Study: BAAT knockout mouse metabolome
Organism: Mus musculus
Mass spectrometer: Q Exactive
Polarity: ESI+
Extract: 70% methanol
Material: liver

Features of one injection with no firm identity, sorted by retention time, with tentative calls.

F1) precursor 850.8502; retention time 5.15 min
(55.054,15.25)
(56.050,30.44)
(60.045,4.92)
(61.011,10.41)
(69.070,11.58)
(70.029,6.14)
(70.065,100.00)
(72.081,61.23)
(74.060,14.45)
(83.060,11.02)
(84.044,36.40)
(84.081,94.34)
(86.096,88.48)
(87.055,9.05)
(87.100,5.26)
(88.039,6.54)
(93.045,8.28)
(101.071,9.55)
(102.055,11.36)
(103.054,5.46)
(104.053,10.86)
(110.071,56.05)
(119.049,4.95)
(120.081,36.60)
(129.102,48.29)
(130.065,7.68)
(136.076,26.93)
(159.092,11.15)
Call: Small ions: 159.092 C10H11N2+, 130.065 C9H8N+, 110.071 C5H8N3+, 103.054 C8H7+, 102.055 C4H8NO2+, 101.071 C4H9N2O+, 93.045 C5H5N2+, 88.039 C3H6NO2+, 87.055 C3H7N2O+, 86.096 C5H12N+, 84.081 C5H10N+, 84.044 C4H6NO+, 83.060 C4H7N2+, 74.060 C3H8NO+, 72.081 C4H10N+, 70.065 C4H8N+, 70.029 C3H4NO+, 69.070 C5H9+, 56.050 C3H6N+, 55.054 C4H7+. Possible markers: 110.071 (histidine immonium), 86.096 (leucine or isoleucine immonium), 84.081 (lysine or pipecolate immonium). Formula: undetermined. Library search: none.

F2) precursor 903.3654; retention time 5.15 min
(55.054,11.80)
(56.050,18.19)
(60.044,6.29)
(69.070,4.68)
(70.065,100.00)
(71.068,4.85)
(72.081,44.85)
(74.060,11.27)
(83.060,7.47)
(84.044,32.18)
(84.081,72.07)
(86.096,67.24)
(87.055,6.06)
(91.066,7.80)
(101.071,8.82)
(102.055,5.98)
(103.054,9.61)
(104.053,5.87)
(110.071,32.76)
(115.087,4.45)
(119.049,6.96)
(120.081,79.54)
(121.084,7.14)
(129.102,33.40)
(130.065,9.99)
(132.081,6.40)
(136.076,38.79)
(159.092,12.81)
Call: Small ions: 159.092 C10H11N2+, 132.081 C9H10N+, 130.065 C9H8N+, 110.071 C5H8N3+, 103.054 C8H7+, 102.055 C4H8NO2+, 101.071 C4H9N2O+, 87.055 C3H7N2O+, 86.096 C5H12N+, 84.081 C5H10N+, 84.044 C4H6NO+, 83.060 C4H7N2+, 74.060 C3H8NO+, 72.081 C4H10N+, 70.065 C4H8N+, 60.044 C2H6NO+, 56.050 C3H6N+, 55.054 C4H7+. Possible markers: 110.071 (histidine immonium), 86.096 (leucine or isoleucine immonium), 84.081 (lysine or pipecolate immonium). Formula: undetermined. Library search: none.

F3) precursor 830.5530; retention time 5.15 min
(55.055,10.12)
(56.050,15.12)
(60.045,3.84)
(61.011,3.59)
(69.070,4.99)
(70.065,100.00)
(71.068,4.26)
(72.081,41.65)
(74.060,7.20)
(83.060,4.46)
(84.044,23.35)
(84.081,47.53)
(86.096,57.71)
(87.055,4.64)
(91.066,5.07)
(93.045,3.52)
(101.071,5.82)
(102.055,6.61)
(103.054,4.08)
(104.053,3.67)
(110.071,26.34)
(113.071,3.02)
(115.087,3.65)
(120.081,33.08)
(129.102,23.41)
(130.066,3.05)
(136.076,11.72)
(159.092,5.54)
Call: Small ions: 159.092 C10H11N2+, 110.071 C5H8N3+, 102.055 C4H8NO2+, 101.071 C4H9N2O+, 86.096 C5H12N+, 84.081 C5H10N+, 84.044 C4H6NO+, 74.060 C3H8NO+, 72.081 C4H10N+, 70.065 C4H8N+, 56.050 C3H6N+, 55.055 C4H7+. Possible markers: 110.071 (histidine immonium), 86.096 (leucine or isoleucine immonium), 84.081 (lysine or pipecolate immonium). Formula: undetermined. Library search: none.
